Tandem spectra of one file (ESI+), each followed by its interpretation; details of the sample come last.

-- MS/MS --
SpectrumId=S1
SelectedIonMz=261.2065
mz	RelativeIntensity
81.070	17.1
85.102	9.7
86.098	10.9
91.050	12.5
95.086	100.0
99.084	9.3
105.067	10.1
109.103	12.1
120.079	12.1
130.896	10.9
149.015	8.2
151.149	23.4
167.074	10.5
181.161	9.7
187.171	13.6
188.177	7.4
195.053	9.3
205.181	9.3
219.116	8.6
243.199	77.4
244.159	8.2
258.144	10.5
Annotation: Formula: undetermined. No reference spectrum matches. It comes off at 245 s.

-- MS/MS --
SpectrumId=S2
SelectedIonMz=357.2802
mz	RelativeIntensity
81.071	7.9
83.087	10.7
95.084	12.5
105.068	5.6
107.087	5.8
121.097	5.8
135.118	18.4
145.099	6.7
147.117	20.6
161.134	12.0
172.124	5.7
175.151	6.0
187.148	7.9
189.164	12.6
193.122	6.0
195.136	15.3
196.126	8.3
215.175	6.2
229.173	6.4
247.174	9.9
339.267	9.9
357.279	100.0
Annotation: The ion is C24H37O2+. It comes off at 246 s.

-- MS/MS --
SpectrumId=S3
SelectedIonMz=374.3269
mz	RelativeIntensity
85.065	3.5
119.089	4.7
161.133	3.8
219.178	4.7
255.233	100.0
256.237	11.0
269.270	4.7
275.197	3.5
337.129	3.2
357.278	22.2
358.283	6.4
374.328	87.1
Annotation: Ion formula probably C21H44NO4+. A better scan would help confirm this. It comes off at 248 s.

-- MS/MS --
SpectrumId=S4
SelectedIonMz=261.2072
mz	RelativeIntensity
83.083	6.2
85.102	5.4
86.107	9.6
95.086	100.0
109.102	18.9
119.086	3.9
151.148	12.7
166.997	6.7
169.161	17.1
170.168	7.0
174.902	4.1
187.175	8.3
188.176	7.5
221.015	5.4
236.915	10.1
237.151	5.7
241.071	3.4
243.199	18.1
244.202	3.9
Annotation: Likely the lipid MG 11:0 (C14H28O4, [M+H]+). Confidence 0.79. It comes off at 248 s.
Annotated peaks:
95.086 C7H11+
109.102 C8H13+
151.148 C11H19+

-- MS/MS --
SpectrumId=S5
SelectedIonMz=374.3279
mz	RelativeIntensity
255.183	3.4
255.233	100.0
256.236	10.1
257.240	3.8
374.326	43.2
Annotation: The ion is C21H44NO4+. A better scan would help confirm this. Confidence 0.93. It comes off at 250 s.
Annotated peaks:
255.233 C16H31O2+
374.326 precursor

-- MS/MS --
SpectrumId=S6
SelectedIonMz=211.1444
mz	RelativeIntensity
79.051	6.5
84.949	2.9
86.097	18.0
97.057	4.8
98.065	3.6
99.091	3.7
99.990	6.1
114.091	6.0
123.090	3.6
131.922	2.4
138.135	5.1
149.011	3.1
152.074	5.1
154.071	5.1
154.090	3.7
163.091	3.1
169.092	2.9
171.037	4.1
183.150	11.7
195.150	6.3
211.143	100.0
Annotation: Likely formula C11H18N2O2 ([M+H]+, ion C11H19N2O2+). It comes off at 255 s.

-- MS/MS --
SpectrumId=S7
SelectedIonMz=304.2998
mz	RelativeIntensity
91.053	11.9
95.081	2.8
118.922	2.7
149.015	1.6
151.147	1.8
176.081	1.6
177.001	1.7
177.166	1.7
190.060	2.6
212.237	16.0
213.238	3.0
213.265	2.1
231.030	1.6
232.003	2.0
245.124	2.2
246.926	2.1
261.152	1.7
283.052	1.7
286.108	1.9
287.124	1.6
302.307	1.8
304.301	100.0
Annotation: Tentatively Benzododecinium, CCCCCCCCCCCC[N+](C)(C)Cc1ccccc1 or a related isomer (C21H38N, [M]+). It comes off at 255 s.

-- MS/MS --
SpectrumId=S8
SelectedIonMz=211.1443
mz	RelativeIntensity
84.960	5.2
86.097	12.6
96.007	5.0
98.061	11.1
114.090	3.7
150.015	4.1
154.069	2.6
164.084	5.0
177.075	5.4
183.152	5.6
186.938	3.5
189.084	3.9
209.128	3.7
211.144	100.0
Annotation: Likely formula C11H18N2O2 ([M+H]+, ion C11H19N2O2+). It comes off at 255 s.

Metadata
Species named by the depositors: Homo sapiens
Instrument: maXis
Material: culture supernatant
Strain: Prevotella denticola F0289, Oral Taxon 291
Medium: reinforced clostridial medium
Setting: anaerobic
Extract: SPE, 100% methanol elution
Method: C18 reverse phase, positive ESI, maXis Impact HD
Project: HMP cultures full set
Tags: bacteria, cultures, gut
Accession: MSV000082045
